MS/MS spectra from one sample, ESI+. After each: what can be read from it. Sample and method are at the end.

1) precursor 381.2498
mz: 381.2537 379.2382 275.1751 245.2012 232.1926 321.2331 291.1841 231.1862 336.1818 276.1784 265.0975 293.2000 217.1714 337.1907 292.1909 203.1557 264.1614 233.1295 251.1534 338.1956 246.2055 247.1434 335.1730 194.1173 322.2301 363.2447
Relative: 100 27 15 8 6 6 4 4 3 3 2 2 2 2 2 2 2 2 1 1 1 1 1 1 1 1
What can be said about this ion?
Formula candidates: C24H33N2O2+ (score 0.44, explains 89%). RT = 411 s

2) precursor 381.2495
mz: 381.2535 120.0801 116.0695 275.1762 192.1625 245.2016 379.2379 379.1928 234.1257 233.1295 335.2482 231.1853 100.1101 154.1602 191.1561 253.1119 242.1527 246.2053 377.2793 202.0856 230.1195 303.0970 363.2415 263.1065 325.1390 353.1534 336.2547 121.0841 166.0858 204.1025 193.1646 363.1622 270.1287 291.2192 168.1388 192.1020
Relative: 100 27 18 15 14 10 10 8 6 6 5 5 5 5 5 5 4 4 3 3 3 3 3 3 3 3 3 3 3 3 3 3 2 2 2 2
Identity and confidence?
Mass differences fit H2O to 363.2415. Small ions: 116.0695 C5H10NO2+, 100.1101 C6H14N+. Formula candidates: C24H33N2O2+ (score 0.43, explains 79%). RT = 448 s

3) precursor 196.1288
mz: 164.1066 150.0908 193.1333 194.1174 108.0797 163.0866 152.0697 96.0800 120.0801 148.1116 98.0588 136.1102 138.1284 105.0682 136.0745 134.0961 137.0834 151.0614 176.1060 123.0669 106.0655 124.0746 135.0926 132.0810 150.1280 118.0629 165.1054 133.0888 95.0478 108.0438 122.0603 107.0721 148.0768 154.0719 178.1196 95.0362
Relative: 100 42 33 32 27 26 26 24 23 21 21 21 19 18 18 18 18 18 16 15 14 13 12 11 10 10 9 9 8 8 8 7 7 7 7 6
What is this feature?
Not annotated. RT = 388 s

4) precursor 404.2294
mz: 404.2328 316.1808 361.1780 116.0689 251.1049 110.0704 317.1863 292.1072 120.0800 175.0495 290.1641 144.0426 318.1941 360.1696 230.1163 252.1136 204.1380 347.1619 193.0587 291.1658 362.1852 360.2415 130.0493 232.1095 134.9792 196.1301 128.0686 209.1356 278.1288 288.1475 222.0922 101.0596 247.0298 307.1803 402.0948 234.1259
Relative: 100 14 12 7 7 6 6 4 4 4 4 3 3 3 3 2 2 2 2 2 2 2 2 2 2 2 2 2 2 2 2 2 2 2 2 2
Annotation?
Mass differences fit C3H6 to 362.1852, CO2 to 360.2415. Small ions: 116.0689 C5H10NO2+. RT = 431 s

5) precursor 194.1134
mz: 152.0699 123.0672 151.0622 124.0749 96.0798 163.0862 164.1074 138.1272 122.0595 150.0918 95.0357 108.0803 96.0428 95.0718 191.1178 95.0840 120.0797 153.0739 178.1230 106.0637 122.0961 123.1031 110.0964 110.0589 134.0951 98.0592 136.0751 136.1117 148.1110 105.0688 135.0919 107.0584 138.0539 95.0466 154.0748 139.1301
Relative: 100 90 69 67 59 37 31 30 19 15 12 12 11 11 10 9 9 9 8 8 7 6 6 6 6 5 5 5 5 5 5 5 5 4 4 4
ann: [C8H10NO2+ (loss of C3H6)] - - [C7H10NO+ (loss of C4H6O)] [C6H10N+ (loss of C5H6O2)] - [C10H14NO+ (loss of CH2O)] [C9H16N+ (loss of C2O2)] [C7H8NO+ (loss of C4H8O)] [C9H12NO+ (loss of C2H4O)] - [C7H10N+ (loss of C4H6O2)] [C5H6NO+ (loss of C6H10O)] - - [C7H11+ (loss of C4H5NO2)] - - - [C7H8N+ (loss of C4H8O2)] [C8H12N+ (loss of C3H4O2)] - [C7H12N+ (loss of C4H4O2)] [C6H8NO+ (loss of C5H8O)] [C9H12N+ (loss of C2H4O2)] [C5H8NO+ (loss of C6H8O)] [C8H10NO+ (loss of C3H6O)] [C9H14N+ (loss of C2H2O2)] [C10H14N+ (loss of CH2O2)] [C8H9+ (loss of C3H7NO2)] - - [C7H8NO2+ (loss of C4H8)] - - -
Annotation?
Ion C11H16NO2+, likely [M+H]+ of C11H15NO2; structure open. RT = 396 s

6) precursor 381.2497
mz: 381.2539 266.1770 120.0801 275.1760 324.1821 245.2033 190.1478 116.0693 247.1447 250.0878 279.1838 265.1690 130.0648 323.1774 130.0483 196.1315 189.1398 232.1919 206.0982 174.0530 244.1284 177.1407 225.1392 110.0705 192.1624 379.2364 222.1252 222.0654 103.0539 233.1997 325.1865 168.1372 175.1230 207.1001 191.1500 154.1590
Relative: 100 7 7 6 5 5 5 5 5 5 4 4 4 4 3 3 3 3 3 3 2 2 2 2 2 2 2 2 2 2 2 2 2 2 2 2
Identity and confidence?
Small ions: 154.1590 C10H20N+, 116.0693 C5H10NO2+. RT = 432 s

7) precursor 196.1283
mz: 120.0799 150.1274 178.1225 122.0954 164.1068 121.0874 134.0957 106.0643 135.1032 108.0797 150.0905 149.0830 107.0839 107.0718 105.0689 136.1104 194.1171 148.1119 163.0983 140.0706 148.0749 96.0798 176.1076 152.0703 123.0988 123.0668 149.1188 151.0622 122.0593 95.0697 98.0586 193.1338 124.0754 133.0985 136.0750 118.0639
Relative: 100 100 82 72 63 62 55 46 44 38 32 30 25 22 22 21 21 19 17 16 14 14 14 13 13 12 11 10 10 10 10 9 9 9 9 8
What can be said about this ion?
Unassigned. RT = 435 s

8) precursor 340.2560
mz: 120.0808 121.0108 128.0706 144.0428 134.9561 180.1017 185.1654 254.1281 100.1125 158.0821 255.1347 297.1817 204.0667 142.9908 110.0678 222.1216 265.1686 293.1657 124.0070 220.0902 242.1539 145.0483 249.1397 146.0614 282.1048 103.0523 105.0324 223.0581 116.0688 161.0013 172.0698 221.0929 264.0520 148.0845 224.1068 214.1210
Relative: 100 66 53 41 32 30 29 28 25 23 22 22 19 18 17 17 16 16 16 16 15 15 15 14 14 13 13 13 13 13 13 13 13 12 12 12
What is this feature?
Small ions: 116.0688 C5H10NO2+, 100.1125 C6H14N+. RT = 458 s

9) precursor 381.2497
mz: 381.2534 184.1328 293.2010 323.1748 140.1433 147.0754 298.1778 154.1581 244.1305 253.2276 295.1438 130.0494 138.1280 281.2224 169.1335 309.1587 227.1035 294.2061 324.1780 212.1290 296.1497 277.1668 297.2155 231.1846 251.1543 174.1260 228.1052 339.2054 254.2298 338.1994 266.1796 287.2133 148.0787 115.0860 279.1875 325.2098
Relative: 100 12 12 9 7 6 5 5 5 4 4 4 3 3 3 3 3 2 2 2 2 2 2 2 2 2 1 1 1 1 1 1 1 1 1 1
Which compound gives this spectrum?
Mass differences fit C3H6 to 339.2054. Small ions: 154.1581 C10H20N+, 140.1433 C9H18N+, 138.1280 C9H16N+, 115.0860 C5H11N2O+. Formula candidates: C24H33N2O2+ (score 0.50, explains 90%). RT = 461 s

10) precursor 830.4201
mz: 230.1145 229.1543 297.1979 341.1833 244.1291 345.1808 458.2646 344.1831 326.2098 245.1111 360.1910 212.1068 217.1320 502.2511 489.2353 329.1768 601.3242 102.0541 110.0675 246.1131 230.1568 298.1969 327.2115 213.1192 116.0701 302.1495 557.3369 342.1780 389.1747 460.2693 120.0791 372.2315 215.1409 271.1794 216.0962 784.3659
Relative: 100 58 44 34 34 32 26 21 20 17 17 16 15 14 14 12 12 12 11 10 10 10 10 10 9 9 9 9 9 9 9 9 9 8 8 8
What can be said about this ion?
Small ions: 116.0701 C5H10NO2+, 102.0541 C4H8NO2+. RT = 444 s

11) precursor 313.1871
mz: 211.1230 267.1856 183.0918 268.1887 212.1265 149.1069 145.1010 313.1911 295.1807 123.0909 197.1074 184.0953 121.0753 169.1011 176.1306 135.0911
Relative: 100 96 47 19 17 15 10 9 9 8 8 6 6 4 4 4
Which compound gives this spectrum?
Formula candidates: C19H25N2O2+ (score 0.65, explains 91%). If right, neutral C19H24N2O2, [M+H]+. Under C19H25N2O2+: assigned ions: 295.1807 C19H23N2O+, 267.1856 C18H23N2+, 211.1230 C14H15N2+, 197.1074 C13H13N2+, 183.0918 C12H11N2+, 169.1011 C13H13+, 149.1069 C9H13N2+, 145.1010 C11H13+, 135.0911 C8H11N2+, 123.0909 C7H11N2+, 121.0753 C7H9N2+. RT = 418 s

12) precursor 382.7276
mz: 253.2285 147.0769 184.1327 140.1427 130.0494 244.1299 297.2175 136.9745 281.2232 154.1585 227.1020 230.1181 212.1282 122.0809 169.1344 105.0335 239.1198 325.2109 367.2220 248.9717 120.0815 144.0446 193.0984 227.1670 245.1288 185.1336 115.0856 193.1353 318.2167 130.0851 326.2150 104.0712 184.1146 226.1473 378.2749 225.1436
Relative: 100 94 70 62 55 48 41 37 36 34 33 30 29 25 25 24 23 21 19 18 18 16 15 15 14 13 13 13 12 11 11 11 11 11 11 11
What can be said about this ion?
Small ions: 169.1344 C9H17N2O+, 154.1585 C10H20N+, 140.1427 C9H18N+, 115.0856 C5H11N2O+, 104.0712 C4H10NO2+. RT = 467 s

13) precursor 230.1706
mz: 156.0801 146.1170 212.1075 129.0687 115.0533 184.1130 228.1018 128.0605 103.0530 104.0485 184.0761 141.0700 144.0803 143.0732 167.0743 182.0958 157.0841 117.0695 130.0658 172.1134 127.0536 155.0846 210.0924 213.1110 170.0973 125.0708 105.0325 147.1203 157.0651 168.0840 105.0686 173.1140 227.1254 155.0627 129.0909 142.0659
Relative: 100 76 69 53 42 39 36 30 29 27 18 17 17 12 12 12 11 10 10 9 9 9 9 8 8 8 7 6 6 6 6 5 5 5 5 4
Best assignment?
Tentative composition C12H24NO3+. A better scan would help confirm this. Some main peaks are unassigned, so the spectrum may be mixed. RT = 436 s

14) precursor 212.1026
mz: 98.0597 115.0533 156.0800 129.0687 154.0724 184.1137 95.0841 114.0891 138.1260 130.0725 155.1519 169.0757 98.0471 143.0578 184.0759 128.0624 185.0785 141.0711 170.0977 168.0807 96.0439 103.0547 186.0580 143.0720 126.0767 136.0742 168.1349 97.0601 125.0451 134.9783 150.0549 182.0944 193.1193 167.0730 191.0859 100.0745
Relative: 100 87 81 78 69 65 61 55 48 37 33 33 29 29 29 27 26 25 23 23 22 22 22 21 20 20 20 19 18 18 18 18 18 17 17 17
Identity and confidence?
No confident match or formula. RT = 447 s

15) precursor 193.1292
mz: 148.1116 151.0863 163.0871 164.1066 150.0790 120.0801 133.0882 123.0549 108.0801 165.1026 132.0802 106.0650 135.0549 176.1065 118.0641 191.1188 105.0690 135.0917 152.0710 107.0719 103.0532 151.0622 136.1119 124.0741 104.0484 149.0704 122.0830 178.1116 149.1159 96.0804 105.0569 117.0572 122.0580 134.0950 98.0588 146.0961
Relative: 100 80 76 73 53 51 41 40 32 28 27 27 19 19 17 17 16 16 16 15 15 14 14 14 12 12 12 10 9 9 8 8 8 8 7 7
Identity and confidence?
Not annotated. RT = 422 s

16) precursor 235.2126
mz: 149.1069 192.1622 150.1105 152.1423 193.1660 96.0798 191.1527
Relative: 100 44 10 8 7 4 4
ann: [C9H13N2+ (loss of C6H14)] - - [C10H18N+ (loss of C5H9N)] - [C6H10N+] [C12H19N2+ (loss of C3H8)]
Identity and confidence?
Ion C15H27N2+, likely [M+H]+ of C15H26N2; structure open. RT = 386 s

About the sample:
Sample origin: Photorhabdus or Xenorhabdus
Mass spectrometer: impact
Preparation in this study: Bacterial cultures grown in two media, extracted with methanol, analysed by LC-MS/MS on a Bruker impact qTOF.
This injection: extract: methanol; material: bacterial culture extract; method: Bruker impact qTOF LC-MS/MS
Project: PhotoXeno Thai screen
